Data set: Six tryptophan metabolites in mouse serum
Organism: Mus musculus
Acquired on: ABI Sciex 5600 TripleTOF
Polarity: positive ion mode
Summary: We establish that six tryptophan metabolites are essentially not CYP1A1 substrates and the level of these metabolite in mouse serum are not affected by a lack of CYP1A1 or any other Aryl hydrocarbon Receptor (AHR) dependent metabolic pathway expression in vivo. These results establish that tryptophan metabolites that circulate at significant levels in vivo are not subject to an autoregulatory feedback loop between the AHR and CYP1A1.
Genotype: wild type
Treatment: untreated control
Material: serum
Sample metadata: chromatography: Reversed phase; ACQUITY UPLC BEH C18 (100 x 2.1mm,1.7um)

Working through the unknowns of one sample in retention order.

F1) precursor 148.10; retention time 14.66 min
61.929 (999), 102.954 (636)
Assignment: Reads as inorganic or metal-containing ion. This scan alone may not settle the call. Estimated probability 0.78.

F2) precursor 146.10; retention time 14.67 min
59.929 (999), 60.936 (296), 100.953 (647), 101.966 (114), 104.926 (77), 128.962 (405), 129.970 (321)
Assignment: Reads as inorganic or metal-containing ion. Estimated probability 0.80.

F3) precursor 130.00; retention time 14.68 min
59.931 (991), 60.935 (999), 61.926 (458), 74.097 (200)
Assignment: Reads as inorganic or metal-containing ion. This scan alone may not settle the call. Estimated probability 0.78.

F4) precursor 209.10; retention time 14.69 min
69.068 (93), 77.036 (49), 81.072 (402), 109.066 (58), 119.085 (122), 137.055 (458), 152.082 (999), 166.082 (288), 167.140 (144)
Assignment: Not annotated.

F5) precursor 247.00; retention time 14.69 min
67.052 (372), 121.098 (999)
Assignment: Reads as inorganic or metal-containing ion. This scan alone may not settle the call. Estimated probability 0.78.

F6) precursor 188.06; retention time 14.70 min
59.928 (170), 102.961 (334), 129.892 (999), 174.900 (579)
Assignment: Reads as inorganic or metal-containing ion. This scan alone may not settle the call. Estimated probability 0.78.

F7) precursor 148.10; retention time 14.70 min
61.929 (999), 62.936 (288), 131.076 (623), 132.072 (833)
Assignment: Reads as inorganic or metal-containing ion. This scan alone may not settle the call. Estimated probability 0.78.

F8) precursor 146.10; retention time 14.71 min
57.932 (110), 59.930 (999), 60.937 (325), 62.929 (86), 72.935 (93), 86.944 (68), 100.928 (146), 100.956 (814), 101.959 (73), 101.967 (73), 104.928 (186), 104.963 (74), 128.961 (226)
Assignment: Reads as inorganic or metal-containing ion. Estimated probability 0.80.

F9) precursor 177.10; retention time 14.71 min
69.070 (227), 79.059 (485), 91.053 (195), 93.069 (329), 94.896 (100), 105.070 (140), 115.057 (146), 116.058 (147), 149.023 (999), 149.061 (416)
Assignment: Unknown.

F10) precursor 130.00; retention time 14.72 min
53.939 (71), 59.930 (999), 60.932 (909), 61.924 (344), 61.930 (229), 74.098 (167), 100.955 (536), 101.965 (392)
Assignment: Reads as inorganic or metal-containing ion. Estimated probability 0.80.

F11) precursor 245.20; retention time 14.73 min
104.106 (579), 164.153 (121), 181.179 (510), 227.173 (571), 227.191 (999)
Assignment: Reads as inorganic or metal-containing ion. This scan alone may not settle the call. Estimated probability 0.78.

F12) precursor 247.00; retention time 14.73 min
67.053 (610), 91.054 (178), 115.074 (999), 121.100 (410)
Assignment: Reads as inorganic or metal-containing ion. This scan alone may not settle the call. Estimated probability 0.78.

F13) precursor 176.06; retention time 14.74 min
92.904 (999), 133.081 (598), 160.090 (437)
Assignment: Reads as inorganic or metal-containing ion. This scan alone may not settle the call. Estimated probability 0.78.

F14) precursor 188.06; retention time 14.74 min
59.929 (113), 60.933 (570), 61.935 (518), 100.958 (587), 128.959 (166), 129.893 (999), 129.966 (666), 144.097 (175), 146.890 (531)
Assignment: Reads as inorganic or metal-containing ion. This scan alone may not settle the call. Estimated probability 0.78.

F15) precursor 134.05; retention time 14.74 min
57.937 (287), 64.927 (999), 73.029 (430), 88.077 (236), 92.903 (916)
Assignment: Reads as inorganic or metal-containing ion. Estimated probability 0.80.

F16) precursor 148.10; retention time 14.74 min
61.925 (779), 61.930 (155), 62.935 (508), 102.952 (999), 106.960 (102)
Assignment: Reads as inorganic or metal-containing ion. This scan alone may not settle the call. Estimated probability 0.78.

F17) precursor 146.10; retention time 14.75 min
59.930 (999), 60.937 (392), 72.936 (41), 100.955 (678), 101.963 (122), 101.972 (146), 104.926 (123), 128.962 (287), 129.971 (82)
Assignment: Reads as inorganic or metal-containing ion. Estimated probability 0.80.

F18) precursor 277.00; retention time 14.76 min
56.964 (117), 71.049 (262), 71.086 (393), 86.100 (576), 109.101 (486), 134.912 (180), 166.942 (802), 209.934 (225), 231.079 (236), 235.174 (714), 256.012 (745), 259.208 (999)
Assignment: Unknown.

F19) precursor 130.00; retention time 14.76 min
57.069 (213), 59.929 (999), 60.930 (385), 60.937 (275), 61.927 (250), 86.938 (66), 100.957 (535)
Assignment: Reads as inorganic or metal-containing ion. Estimated probability 0.80.
